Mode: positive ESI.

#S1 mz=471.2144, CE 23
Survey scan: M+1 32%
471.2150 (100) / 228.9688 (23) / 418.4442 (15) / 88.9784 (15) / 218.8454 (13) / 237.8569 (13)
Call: Best ion formula, uncertain: C25H36KO6+. Observed at 81 s.

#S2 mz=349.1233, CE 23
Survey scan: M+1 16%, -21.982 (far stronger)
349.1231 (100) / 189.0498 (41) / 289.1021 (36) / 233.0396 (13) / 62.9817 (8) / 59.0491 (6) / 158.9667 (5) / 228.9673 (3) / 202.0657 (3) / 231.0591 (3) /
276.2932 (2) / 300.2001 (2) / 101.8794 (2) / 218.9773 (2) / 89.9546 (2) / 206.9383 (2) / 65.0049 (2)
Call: Losses from the precursor: C2H4O2 to 289.1021. Observed at 114 s.

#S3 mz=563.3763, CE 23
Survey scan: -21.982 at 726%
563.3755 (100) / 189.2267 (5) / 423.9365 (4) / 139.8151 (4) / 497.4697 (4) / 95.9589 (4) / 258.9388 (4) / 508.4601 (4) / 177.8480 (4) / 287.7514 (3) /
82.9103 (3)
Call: The ion is C27H56NaO10+. Another ion of the same compound would help confirm this. Observed at 128 s.

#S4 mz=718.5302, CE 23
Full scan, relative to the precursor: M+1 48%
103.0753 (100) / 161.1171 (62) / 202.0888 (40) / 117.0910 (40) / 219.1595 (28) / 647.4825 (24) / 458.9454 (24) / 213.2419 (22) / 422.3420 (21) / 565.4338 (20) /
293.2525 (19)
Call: Best ion formula, uncertain: C35H76NO13+. This spectrum alone may not be enough to confirm it. Observed at 135 s.
Structure candidates for C35H72O13 [M+NH4]+, most likely first: CCCCCCCCOCC(C)OCC(C)OCC(C)OCCOCCOCCOCCOCCOCCOCCOCCOCCO (in silico) (0.14) | none of these (0.86)

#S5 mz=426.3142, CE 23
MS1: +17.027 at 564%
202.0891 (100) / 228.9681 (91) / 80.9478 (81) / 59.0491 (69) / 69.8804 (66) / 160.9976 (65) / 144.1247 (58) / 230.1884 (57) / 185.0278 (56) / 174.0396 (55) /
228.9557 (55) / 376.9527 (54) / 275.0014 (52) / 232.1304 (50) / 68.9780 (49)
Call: Best ion formula, uncertain: C21H45O8+. The selected precursor is its M+1 isotope peak. Observed at 137 s.

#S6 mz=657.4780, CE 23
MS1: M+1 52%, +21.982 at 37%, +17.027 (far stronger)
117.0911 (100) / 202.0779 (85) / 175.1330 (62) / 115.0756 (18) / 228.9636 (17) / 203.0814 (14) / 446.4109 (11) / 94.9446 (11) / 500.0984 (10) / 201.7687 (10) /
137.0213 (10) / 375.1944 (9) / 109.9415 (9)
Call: [M+H]+ of C33H68O12, probably PPG (11), CC(O)COC(C)COC(C)COC(C)COC(C)COC(C)COC(C)COC(C)COC(C)COC(C)COC(C)CO. Observed at 140 s.
Structure candidates for C33H68O12 [M+H]+, most likely first: PPG (11), CC(O)COC(C)COC(C)COC(C)COC(C)COC(C)COC(C)COC(C)COC(C)COC(C)COC(C)CO (0.78) | none of these (0.22)

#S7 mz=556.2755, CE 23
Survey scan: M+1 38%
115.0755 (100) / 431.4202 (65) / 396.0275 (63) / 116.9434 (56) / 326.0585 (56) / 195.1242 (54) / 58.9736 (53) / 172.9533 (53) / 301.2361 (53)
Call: Main product ions: 195.1242 C9H15N4O+, 115.0755 C6H11O2+. [M+H]+ of C28H37N5O7; a weak lead is Leu-enkephalin, CC(C)CC(NC(=O)C(Cc1ccccc1)NC(=O)CNC(=O)CNC(=O)C(N)Cc1ccc(O)cc1)C(=O)O or something close to it. Much of the strong signal is not assigned to this ion. Observed at 143 s.

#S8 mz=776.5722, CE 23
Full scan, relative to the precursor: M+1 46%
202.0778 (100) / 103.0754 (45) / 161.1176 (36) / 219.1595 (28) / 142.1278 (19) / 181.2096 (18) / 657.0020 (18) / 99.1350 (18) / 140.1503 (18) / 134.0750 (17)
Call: No annotation. Observed at 155 s.

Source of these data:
Source: Homo sapiens
MS platform: Thermo Orbitrap Exploris 240
Treatment: HCMV infection (TB40/E-GFP)
Time: 24 hours post infection
Material: cultured fibroblast cells
Strain: HFF-hTERT fibroblasts
Study: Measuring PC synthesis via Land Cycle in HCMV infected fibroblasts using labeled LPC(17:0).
